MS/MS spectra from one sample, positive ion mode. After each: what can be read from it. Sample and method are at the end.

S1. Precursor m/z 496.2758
peaks = {116.071: (460, "C5H10NO2+"), 120.081: (100, "C8H10N+"), 136.076: (468, "C8H10NO+"), 155.083: 227, 183.077: (162, "C8H11N2O3+"), 183.150: 999, 184.154: 94, 185.058: (110, "C10H7N3O+•"), 211.147: 100, 217.134: (235, "C13H17N2O+"), 230.079: 262, 233.130: 191, 235.146: 106, 238.120: 107, 245.131: (173, "C19H17+"), 247.106: 154, 266.116: 772, 267.119: 101, 337.227: (139, "C22H29N2O+"), 351.206: (580, "C22H27N2O2+"), 352.210: 126, 358.138: 225}
Call: C23H38N5O7+; most likely C23H37N5O7 as [M+H]+. No structure assigned. Class: Polypeptides. Confidence 0.98. RT 307 s.
Possible structures for C23H37N5O7 [M+H]+ (probability): CCC(C)C(NC(=O)C1CCCN1C(=O)CNC(=O)C1CCC(=O)N1)C(=O)NC(C(=O)O)C(C)C (in silico): 8%; CC(C)CC(NC(=O)C1CCCN1C(=O)CNC(=O)C1CCC(=O)N1)C(=O)NC(C(=O)O)C(C)C (in silico): 5%; something else: 87%

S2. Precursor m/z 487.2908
peaks = {105.070: (79, "C8H9+"), 116.070: (59, "C5H10NO2+"), 120.081: (96, "C8H10N+"), 132.080: (284, "C9H10N+"), 188.143: (938, "C13H18N+"), 189.147: 96, 213.050: (58, "C8H9N2O5+"), 215.139: (999, "C10H19N2O3+"), 216.141: 141, 217.172: 94, 229.134: (556, "C14H17N2O+"), 230.137: 76, 231.113: (84, "C13H15N2O2+"), 245.165: (964, "C15H21N2O+"), 246.167: 175, 257.129: (147, "C15H17N2O2+"), 273.159: (531, "C16H21N2O2+"), 274.162: 94, 374.207: (419, "C20H28N3O4+"), 375.213: 101, 444.353: 64, 487.291: (66, "C26H39N4O5+ (precursor)")}
Call: C26H39N4O5+; most likely C26H38N4O5 as [M+H]+. No structure assigned. Confidence 0.76. RT 359 s.

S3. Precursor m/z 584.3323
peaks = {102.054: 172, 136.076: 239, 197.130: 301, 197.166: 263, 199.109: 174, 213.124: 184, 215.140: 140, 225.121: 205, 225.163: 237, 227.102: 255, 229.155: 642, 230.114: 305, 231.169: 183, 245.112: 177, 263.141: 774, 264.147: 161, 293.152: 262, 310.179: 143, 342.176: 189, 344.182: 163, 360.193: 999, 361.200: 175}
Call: Fragments with one fitting formula: 136.076 C8H10NO+, 102.054 C4H8NO2+. RT 362 s.

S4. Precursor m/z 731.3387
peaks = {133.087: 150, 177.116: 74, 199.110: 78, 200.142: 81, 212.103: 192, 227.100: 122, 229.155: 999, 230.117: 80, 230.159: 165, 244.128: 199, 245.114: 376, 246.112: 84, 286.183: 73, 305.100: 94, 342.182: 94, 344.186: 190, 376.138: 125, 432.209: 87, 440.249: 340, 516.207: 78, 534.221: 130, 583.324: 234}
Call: Fragments with one fitting formula: 133.087 C6H13O3+. RT 379 s.

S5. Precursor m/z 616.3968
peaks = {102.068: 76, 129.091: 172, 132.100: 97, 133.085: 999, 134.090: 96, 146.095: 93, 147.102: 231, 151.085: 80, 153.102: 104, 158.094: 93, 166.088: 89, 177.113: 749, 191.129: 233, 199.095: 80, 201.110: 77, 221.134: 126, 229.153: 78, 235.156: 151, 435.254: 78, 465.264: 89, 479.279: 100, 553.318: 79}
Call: Fragments with one fitting formula: 147.102 C7H15O3+. RT 416 s.

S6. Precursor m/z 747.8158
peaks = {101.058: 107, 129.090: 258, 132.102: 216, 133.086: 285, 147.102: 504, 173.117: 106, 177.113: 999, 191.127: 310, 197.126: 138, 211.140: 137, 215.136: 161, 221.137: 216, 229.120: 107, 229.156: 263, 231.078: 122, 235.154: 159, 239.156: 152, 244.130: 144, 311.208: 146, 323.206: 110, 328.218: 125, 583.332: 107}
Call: Fragments with one fitting formula: 173.117 C9H17O3+, 147.102 C7H15O3+, 132.102 C6H14NO2+. RT 437 s.

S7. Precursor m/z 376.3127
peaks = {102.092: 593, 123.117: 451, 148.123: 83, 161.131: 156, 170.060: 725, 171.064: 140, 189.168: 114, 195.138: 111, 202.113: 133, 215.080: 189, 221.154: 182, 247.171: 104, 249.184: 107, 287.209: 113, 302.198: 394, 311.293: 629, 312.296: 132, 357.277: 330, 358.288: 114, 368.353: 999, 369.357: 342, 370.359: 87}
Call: Fragments with one fitting formula: 123.117 C9H15+, 102.092 C5H12NO+. RT 444 s.

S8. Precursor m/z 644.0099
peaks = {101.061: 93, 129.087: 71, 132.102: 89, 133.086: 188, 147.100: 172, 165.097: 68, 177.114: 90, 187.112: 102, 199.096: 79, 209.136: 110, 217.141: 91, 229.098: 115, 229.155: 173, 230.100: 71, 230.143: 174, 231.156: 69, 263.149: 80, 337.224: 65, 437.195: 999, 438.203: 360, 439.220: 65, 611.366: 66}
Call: Fragments with one fitting formula: 133.086 C6H13O3+, 132.102 C6H14NO2+. RT 453 s.

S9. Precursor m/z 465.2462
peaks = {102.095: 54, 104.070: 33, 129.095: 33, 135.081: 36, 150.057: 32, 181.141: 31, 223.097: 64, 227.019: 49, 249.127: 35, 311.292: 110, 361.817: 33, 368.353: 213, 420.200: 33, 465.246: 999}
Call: Fragments with one fitting formula: 135.081 C9H11O+, 104.070 C4H10NO2+. RT 503 s.

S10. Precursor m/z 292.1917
peaks = {95.049: (82, "C6H7O+"), 111.077: 65, 120.081: (999, "C8H10N+"), 121.087: 87, 125.106: 84, 130.064: (61, "C9H8N+"), 131.066: 77, 138.088: 57, 145.018: 83, 146.030: 66, 149.060: (70, "C9H9O2+"), 158.058: 105, 158.101: 70, 166.086: (190, "C9H12NO2+"), 181.106: 66, 201.102: 163, 203.084: 83, 221.162: 78, 247.104: 74, 247.153: 57, 248.106: 77, 249.157: 136}
Call: [M+H]+ of C17H25NO3; a weak lead is Phe-C8:0, CCCCCCCC(=O)NC(Cc1ccccc1)C(=O)O or something close to it. Confidence 0.58. RT 515 s.
Possible structures for C17H25NO3 [M+H]+ (probability): Phe-C8:0, CCCCCCCC(=O)NC(Cc1ccccc1)C(=O)O: 42%; something else: 58%

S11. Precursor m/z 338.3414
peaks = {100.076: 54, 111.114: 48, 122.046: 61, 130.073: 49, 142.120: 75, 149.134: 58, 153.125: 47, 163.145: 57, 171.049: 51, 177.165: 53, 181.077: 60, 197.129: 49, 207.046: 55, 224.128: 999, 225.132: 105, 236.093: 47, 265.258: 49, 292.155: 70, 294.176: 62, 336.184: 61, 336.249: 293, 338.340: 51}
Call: Tentative composition C22H44NO+. The call may need more than this one scan. Some main peaks are unassigned, so the spectrum may be mixed. RT 610 s.

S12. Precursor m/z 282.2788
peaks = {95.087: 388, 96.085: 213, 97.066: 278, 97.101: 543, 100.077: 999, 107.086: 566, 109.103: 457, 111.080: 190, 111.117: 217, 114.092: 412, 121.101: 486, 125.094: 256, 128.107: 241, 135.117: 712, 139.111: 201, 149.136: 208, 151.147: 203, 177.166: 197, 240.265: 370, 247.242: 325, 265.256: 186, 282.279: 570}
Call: Tentative composition C18H36NO+. Possibly formed in the source. RT 611 s.

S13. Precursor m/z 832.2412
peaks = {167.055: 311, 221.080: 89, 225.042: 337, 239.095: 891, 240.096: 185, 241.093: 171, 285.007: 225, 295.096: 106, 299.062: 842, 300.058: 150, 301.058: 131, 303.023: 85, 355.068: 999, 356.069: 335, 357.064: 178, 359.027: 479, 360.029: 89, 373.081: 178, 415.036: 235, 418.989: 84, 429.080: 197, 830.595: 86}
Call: Likely siloxane background ion. Confidence 0.95. RT 669 s.

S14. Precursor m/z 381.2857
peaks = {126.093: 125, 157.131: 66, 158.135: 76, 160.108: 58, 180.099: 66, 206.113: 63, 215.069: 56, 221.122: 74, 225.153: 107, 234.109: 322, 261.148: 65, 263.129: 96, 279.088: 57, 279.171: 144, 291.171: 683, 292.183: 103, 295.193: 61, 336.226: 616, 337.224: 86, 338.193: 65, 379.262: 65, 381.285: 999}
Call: Tentative composition C20H37N4O3+. RT 727 s.

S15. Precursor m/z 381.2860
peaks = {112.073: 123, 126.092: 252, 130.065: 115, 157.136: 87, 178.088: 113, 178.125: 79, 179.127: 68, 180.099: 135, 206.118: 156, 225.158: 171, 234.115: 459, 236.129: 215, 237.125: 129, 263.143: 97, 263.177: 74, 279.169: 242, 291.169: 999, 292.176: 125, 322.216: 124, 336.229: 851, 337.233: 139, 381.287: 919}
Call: Mass differences fit C2H7N to 336.229. Fragments with one fitting formula: 130.065 C9H8N+, 126.092 C7H12NO+. RT 787 s.

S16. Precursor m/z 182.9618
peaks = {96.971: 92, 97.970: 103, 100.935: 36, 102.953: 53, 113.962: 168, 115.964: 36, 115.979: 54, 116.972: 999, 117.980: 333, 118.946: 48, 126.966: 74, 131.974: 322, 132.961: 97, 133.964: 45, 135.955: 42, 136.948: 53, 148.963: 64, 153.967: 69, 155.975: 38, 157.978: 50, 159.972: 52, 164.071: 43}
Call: Likely inorganic or metal-containing ion. Confidence 0.80. RT 789 s.

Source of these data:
Species: Cutibacterium acnes
MS platform: maXis
Sample: extract: methanol-water (4:1); method: C18 reversed phase, maXis Q-TOF, ESI positive; material: culture XAD16 extract; medium: BHI with XAD16; setting: anaerobic; treatment: monoculture; strain: KPA171202
Study: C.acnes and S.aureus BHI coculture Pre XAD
